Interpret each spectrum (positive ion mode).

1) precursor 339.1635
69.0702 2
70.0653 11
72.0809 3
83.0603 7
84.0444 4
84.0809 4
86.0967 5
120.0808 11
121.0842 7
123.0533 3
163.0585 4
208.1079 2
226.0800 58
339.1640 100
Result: Ion formula probably C13H24N4NaO5+. RT = 87 s.
Assigned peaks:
- 69.0702 C5H9+
- 70.0653 C4H8N+
- 72.0809 C4H10N+
- 83.0603 C4H7N2+
- 84.0444 C4H6NO+
- 84.0809 C5H10N+
- 86.0967 C5H12N+
- 120.0808 C8H10N+
- 123.0533 C4H8N2NaO+
- 163.0585 C5H8N4NaO+
- 208.1079 C10H14N3O2+
- 226.0800 C7H13N3NaO4+
- 339.1640 precursor

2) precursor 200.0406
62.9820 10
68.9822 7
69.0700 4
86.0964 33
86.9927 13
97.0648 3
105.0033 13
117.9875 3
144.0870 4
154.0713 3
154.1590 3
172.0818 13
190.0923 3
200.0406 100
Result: Not annotated. RT = 18 s

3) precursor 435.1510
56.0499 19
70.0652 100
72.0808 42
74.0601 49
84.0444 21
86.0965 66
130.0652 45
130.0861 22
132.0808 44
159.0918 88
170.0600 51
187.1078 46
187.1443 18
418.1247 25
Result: Likely NC(Cc1c[nH]c2ccccc12)C(=O)NC(CC(=O)O)C(=O)NC(CC(=O)O)C(=O)O or a close isomer (C19H22N4O8, [M+H]+). RT = 121 s.
Candidates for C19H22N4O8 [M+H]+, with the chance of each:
- NC(Cc1c[nH]c2ccccc12)C(=O)NC(CC(=O)O)C(=O)NC(CC(=O)O)C(=O)O, p=0.73
- other, p=0.27
Assigned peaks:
- 56.0499 C3H6N+
- 70.0652 C4H8N+
- 72.0808 C4H10N+
- 74.0601 C3H8NO+
- 84.0444 C4H6NO+
- 86.0965 C5H12N+
- 130.0652 C9H8N+
- 130.0861 C6H12NO2+
- 132.0808 C9H10N+
- 159.0918 C10H11N2+
- 170.0600 C11H8NO+
- 187.1078 C8H15N2O3+
- 418.1247 C19H20N3O8+

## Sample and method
Organism or sample type: Mus musculus
MS platform: Q Exactive
Method: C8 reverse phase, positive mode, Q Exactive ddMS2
Time: 89 days post infection
Treatment: uninfected control
Material: small intestine contents
Project: Mice GIMap Small-Intestine Positive
Accession: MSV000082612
